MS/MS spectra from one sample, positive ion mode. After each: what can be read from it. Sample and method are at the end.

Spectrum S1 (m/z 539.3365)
(81.0705, 419)(C6H9+) (83.0497, 695)(C5H7O+) (91.0547, 309)(C7H7+) (93.0704, 596)(C7H9+) (95.0496, 389)(C6H7O+) (95.0860, 808)(C7H11+) (105.0703, 538)(C8H9+) (107.0859, 1000)(C8H11+) (109.0651, 612)(C7H9O+) (119.0857, 562)(C9H11+) (121.0650, 408)(C8H9O+) (121.1014, 433)(C9H13+) (123.0806, 576)(C8H11O+) (133.1012, 467)(C10H13+) (135.0805, 721)(C9H11O+) (137.0961, 319)(C9H13O+) (145.1012, 397)(C11H13+) (159.1168, 367)(C12H15+) (161.0961, 567)(C11H13O+) (163.1117, 636)(C11H15O+) (171.1167, 360)(C13H15+) (189.1274, 338)(C13H17O+)
Assignment: Tentative composition C33H47O6+. (p = 0.79). RT = 10.9 min

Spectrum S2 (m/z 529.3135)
(93.0704, 18)(C7H9+) (95.0860, 18)(C7H11+) (107.0859, 30)(C8H11+) (109.0651, 18)(C7H9O+) (119.0857, 17)(C9H11+) (121.1014, 17)(C9H13+) (135.0805, 23)(C9H11O+) (145.0625, 23)(C8H10NaO+) (163.1117, 20)(C11H15O+) (173.0939, 35)(C10H14NaO+) (263.1252, 101)(C13H20NaO4+) (275.1253, 32)(C14H20NaO4+) (278.1486, 20) (327.1929, 62)(C19H28NaO3+) (397.2713, 62)(C24H38NaO3+) (427.2448, 16) (441.2609, 19)(C25H38NaO5+ (C4H8O2 lost)) (459.2718, 177)(C25H40NaO6+ (C4H6O lost)) (467.3132, 66)(C28H44NaO4+ (CH2O3 lost)) (497.2845, 19) (511.3025, 22)(C29H44NaO6+ (H2O lost)) (529.3138, 1000)(C29H46NaO7+ (precursor))
Assignment: Tentative composition C29H46NaO7+. (p = 0.82). RT = 10.6 min

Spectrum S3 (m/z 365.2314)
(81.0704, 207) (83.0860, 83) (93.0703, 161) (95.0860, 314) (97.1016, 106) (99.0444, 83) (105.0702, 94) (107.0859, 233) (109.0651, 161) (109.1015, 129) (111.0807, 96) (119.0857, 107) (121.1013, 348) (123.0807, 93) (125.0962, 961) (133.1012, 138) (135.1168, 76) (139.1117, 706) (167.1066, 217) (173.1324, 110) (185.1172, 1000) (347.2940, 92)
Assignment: Low-mass fragments fit 173.1324 C13H17+, 139.1117 C9H15O+, 135.1168 C10H15+, 133.1012 C10H13+, 125.0962 C8H13O+, 123.0807 C8H11O+, 121.1013 C9H13+, 119.0857 C9H11+, 111.0807 C7H11O+, 109.1015 C8H13+, 109.0651 C7H9O+, 107.0859 C8H11+, 105.0702 C8H9+, 99.0444 C5H7O2+, 97.1016 C7H13+, 95.0860 C7H11+, 93.0703 C7H9+, 83.0860 C6H11+, 81.0704 C6H9+. Tentative formulas, best first: C21H33O5+ (score 0.49, explains 97%). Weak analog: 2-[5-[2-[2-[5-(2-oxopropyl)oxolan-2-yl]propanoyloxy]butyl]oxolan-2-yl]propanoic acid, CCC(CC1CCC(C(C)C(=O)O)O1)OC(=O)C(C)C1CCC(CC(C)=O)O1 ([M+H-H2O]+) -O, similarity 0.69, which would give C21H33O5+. RT = 11.0 min

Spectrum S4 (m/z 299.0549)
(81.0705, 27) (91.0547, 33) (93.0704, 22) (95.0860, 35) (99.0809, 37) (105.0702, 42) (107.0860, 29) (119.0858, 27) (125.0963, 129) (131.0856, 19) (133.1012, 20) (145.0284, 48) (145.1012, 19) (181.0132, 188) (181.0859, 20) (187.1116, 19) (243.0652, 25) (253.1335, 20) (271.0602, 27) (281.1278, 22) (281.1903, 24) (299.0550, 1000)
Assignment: Ion C16H11O6+, likely [M+H]+ of C16H10O6; structure open. RT = 10.9 min

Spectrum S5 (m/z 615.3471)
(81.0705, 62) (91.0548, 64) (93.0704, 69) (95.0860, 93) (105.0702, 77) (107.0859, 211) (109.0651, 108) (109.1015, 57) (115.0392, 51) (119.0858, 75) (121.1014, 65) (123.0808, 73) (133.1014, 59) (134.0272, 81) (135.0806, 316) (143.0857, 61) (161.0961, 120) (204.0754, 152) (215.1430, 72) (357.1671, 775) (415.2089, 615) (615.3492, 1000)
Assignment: Low-mass fragments fit 161.0961 C11H13O+, 143.0857 C11H11+, 135.0806 C9H11O+, 133.1014 C10H13+, 123.0808 C8H11O+, 121.1014 C9H13+, 119.0858 C9H11+, 115.0392 C5H7O3+, 109.1015 C8H13+, 109.0651 C7H9O+, 107.0859 C8H11+, 105.0702 C8H9+, 95.0860 C7H11+, 93.0704 C7H9+, 91.0548 C7H7+, 81.0705 C6H9+. RT = 10.8 min

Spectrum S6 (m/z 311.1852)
(83.0497, 32) (111.0444, 105)(C6H7O2+) (125.0598, 39) (153.0546, 148)(C8H9O3+) (163.1116, 26) (181.0495, 46)(C9H9O4+) (181.1223, 68)(C11H17O2+) (191.1067, 88)(C12H15O2+) (209.1172, 1000)(C12H17O3+) (237.1121, 808)(C13H17O4+ (C4H10O lost)) (255.1226, 174)(C13H19O5+ (C4H8 lost)) (293.1747, 73)(C17H25O4+ (H2O lost)) (311.1847, 61)(C17H27O5+ (precursor))
Assignment: Ion C17H27O5+, likely [M+H]+ of C17H26O5; structure open. (p = 0.89). RT = 11.0 min

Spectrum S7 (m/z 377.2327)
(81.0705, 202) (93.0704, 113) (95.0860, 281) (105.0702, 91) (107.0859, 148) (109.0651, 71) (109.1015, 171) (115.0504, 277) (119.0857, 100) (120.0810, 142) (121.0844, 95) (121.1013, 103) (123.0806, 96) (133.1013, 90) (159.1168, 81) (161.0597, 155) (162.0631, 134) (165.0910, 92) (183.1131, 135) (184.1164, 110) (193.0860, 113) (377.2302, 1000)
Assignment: Low-mass fragments fit 159.1168 C12H15+, 133.1013 C10H13+, 123.0806 C8H11O+, 121.1013 C9H13+, 120.0810 C8H10N+, 119.0857 C9H11+, 115.0504 C4H7N2O2+, 109.1015 C8H13+, 109.0651 C7H9O+, 107.0859 C8H11+, 105.0702 C8H9+, 95.0860 C7H11+, 93.0704 C7H9+, 81.0705 C6H9+. RT = 10.6 min

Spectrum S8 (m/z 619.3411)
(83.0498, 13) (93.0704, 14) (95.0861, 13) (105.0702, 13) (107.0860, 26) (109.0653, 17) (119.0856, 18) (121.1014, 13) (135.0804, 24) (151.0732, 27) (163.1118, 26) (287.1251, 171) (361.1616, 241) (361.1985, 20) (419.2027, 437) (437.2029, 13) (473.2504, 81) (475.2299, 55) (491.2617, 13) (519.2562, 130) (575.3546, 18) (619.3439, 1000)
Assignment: Low-mass fragments fit 163.1118 C11H15O+, 135.0804 C9H11O+, 107.0860 C8H11+. RT = 10.7 min

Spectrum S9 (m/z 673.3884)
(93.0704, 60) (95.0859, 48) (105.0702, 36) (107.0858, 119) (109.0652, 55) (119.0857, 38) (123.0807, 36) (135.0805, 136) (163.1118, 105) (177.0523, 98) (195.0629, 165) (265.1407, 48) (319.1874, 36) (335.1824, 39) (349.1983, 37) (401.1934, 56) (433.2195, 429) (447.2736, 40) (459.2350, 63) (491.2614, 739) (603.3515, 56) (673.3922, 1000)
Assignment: Low-mass fragments fit 163.1118 C11H15O+, 135.0805 C9H11O+, 119.0857 C9H11+, 109.0652 C7H9O+, 107.0858 C8H11+, 95.0859 C7H11+, 93.0704 C7H9+. RT = 10.7 min

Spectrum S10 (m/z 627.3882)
(79.0548, 163)(C6H7+) (81.0705, 176)(C6H9+) (83.0497, 544)(C5H7O+) (91.0547, 211)(C7H7+) (93.0704, 312)(C7H9+) (95.0496, 315)(C6H7O+) (95.0860, 327)(C7H11+) (105.0703, 219)(C8H9+) (107.0859, 761)(C8H11+) (109.0651, 280)(C7H9O+) (109.1015, 165)(C8H13+) (119.0858, 216)(C9H11+) (121.0650, 139)(C8H9O+) (121.1014, 218)(C9H13+) (123.0806, 254)(C8H11O+) (125.0962, 166)(C8H13O+) (133.1012, 191)(C10H13+) (135.0805, 1000)(C9H11O+) (149.0961, 180)(C10H13O+) (161.0961, 186)(C11H13O+) (163.1117, 182)(C11H15O+) (191.1431, 331)(C13H19O+)
Assignment: Tentative composition C35H56NaO8+. Another ion of the same compound would help confirm this. (p = 0.72). RT = 10.7 min

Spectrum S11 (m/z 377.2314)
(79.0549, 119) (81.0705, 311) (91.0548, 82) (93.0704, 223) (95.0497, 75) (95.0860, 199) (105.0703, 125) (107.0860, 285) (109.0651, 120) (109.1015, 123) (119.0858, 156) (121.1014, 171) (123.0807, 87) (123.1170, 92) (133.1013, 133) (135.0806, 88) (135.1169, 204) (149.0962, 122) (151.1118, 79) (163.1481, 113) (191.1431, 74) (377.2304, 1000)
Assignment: Low-mass fragments fit 163.1481 C12H19+, 151.1118 C10H15O+, 149.0962 C10H13O+, 135.1169 C10H15+, 135.0806 C9H11O+, 133.1013 C10H13+, 123.1170 C9H15+, 123.0807 C8H11O+, 121.1014 C9H13+, 119.0858 C9H11+, 109.1015 C8H13+, 109.0651 C7H9O+, 107.0860 C8H11+, 105.0703 C8H9+, 95.0860 C7H11+, 95.0497 C6H7O+, 93.0704 C7H9+, 91.0548 C7H7+, 81.0705 C6H9+, 79.0549 C6H7+. RT = 11.0 min

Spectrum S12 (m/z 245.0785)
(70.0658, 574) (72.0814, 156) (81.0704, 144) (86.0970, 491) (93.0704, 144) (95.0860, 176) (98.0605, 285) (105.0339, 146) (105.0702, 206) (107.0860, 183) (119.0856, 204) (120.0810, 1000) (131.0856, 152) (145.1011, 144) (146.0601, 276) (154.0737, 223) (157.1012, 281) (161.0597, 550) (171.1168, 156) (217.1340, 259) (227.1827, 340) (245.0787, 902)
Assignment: Low-mass fragments fit 145.1011 C11H13+, 131.0856 C10H11+, 119.0856 C9H11+, 107.0860 C8H11+, 105.0702 C8H9+, 98.0605 C5H8NO+, 95.0860 C7H11+, 93.0704 C7H9+, 86.0970 C5H12N+, 81.0704 C6H9+, 72.0814 C4H10N+. RT = 10.9 min

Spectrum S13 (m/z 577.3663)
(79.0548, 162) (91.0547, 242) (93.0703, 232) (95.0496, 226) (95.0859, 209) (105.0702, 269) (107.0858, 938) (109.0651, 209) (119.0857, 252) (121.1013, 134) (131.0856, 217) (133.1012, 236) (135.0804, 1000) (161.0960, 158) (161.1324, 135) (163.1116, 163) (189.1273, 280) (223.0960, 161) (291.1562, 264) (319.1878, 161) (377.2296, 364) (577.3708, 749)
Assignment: Low-mass fragments fit 163.1116 C11H15O+, 161.1324 C12H17+, 161.0960 C11H13O+, 135.0804 C9H11O+, 133.1012 C10H13+, 131.0856 C10H11+, 121.1013 C9H13+, 119.0857 C9H11+, 109.0651 C7H9O+, 107.0858 C8H11+, 105.0702 C8H9+, 95.0859 C7H11+, 95.0496 C6H7O+, 93.0703 C7H9+, 91.0547 C7H7+, 79.0548 C6H7+. RT = 10.9 min

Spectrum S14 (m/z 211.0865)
(167.0605, 6) (169.0760, 126)(C11H9N2+ (C2H2O lost)) (185.0710, 22)(C11H9N2O+ (C2H2 lost)) (193.0761, 158)(C13H9N2+ (H2O lost)) (211.0865, 1000)(C13H11N2O+ (precursor))
Assignment: Likely 1-acetyl beta carboline, CC(=O)c1nccc2c1[nH]c1ccccc12 (C13H10N2O, [M+H]+). (p = 0.74). RT = 10.9 min.
Ranked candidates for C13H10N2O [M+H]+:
  1-acetyl beta carboline, CC(=O)c1nccc2c1[nH]c1ccccc12 (74%)
  1-(9H-pyrido[3,4-b]indol-4-yl)ethanone, CC(=O)c1cncc2[nH]c3ccccc3c12 (5%)
  not listed (21%)

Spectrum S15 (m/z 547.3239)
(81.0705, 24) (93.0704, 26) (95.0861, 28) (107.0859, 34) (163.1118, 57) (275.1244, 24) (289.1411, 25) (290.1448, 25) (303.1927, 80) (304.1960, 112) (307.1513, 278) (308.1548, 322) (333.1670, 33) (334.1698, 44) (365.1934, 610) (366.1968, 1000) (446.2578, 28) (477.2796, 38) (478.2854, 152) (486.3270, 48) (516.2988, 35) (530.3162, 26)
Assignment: Tentative composition C29H48NaO8+. Another ion of the same compound would help confirm this. Some main peaks are unassigned, so the spectrum may be mixed. RT = 10.6 min

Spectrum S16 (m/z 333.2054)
(81.0704, 415)(C6H9+) (93.0703, 514)(C7H9+) (95.0496, 735)(C6H7O+) (95.0859, 709)(C7H11+) (105.0702, 439)(C8H9+) (107.0858, 712)(C8H11+) (109.0651, 344)(C7H9O+) (113.0599, 362)(C6H9O2+) (119.0857, 497)(C9H11+) (121.1013, 350)(C9H13+) (123.0806, 449)(C8H11O+) (130.0652, 385) (133.1012, 466)(C10H13+) (135.0804, 634)(C9H11O+) (145.1011, 319)(C11H13+) (161.0960, 763)(C11H13O+) (235.1322, 966) (261.1482, 656)(C16H21O3+ (C4H8O lost)) (273.1847, 365)(C18H25O2+ (C2H4O2 lost)) (289.1797, 445)(C18H25O3+ (C2H4O lost)) (299.1638, 381)(C19H23O3+ (CH6O lost)) (317.1745, 1000)(C19H25O4+ (CH4 lost))
Assignment: Ion C20H29O4+, likely [M+H]+ of C20H28O4; structure open. (p = 0.83). RT = 10.6 min

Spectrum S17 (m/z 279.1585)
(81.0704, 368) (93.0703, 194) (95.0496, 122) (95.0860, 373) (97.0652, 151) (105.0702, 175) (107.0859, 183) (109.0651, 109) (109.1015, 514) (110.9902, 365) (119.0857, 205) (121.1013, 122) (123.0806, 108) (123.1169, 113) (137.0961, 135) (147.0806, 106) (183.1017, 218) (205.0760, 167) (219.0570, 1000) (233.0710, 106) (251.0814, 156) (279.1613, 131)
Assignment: Low-mass fragments fit 137.0961 C9H13O+, 123.1169 C9H15+, 123.0806 C8H11O+, 121.1013 C9H13+, 119.0857 C9H11+, 109.1015 C8H13+, 109.0651 C7H9O+, 107.0859 C8H11+, 105.0702 C8H9+, 97.0652 C6H9O+, 95.0860 C7H11+, 95.0496 C6H7O+, 93.0703 C7H9+, 81.0704 C6H9+. RT = 10.8 min

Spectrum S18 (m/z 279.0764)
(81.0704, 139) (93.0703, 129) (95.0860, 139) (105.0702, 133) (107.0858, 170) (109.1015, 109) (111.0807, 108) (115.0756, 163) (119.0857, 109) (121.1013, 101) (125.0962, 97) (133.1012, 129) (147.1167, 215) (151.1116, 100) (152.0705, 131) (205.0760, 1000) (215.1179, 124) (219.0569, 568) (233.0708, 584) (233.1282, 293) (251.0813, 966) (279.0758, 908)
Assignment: Ion C16H11N2O3+, likely [M+H]+ of C16H10N2O3; structure open. RT = 10.7 min

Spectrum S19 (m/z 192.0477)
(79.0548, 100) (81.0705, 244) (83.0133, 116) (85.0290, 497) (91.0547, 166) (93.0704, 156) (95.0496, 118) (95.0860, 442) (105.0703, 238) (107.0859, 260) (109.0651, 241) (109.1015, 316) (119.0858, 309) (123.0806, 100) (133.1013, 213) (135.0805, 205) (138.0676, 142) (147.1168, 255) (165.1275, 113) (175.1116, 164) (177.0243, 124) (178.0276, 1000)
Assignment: Low-mass fragments fit 105.0703 C8H9+, 93.0704 C7H9+, 91.0547 C7H7+, 79.0548 C6H7+. RT = 11.1 min

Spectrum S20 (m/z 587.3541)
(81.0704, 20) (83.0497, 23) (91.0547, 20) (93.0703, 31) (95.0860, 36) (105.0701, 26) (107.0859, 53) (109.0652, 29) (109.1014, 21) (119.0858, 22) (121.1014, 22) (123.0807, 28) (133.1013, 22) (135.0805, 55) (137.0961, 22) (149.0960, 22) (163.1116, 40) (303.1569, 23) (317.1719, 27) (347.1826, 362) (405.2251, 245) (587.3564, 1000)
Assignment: Low-mass fragments fit 163.1116 C11H15O+, 149.0960 C10H13O+, 137.0961 C9H13O+, 135.0805 C9H11O+, 133.1013 C10H13+, 123.0807 C8H11O+, 121.1014 C9H13+, 119.0858 C9H11+, 109.1014 C8H13+, 109.0652 C7H9O+, 107.0859 C8H11+, 105.0701 C8H9+, 95.0860 C7H11+, 93.0703 C7H9+, 91.0547 C7H7+, 83.0497 C5H7O+, 81.0704 C6H9+. Tentative formulas, best first: C29H51N2O10+ (score 0.38, explains 96%). RT = 10.7 min

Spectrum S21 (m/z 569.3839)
(81.0705, 344)(C6H9+) (83.0497, 422)(C5H7O+) (91.0547, 244)(C7H7+) (93.0704, 454)(C7H9+) (95.0496, 280)(C6H7O+) (95.0860, 589)(C7H11+) (105.0703, 369)(C8H9+) (107.0859, 1000)(C8H11+) (109.0651, 466)(C7H9O+) (109.1015, 346)(C8H13+) (119.0857, 489)(C9H11+) (121.1014, 417)(C9H13+) (123.0806, 359)(C8H11O+) (125.0962, 211)(C8H13O+) (133.1012, 294)(C10H13+) (135.0805, 910)(C9H11O+) (137.0962, 259)(C9H13O+) (145.1012, 238)(C11H13+) (149.0964, 232)(C10H13O+) (159.1169, 263)(C12H15+) (161.0961, 282)(C11H13O+) (163.1118, 958)(C11H15O+)
Assignment: Tentative composition C35H53O6+. (p = 0.84). RT = 11.1 min

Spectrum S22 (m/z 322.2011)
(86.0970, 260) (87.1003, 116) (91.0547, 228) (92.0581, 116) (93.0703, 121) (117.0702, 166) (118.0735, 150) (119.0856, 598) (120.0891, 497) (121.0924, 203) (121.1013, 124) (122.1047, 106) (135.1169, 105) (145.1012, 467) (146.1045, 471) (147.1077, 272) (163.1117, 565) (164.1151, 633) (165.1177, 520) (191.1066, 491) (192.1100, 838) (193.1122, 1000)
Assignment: The ion is C18H28NO4+. Some main peaks are unassigned, so the spectrum may be mixed. RT = 10.7 min

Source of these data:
Species: Streptomyces scabies
Instrument: Q Exactive
Sample metadata: medium: YMS; extract: methanol; genotype: knockout
Project: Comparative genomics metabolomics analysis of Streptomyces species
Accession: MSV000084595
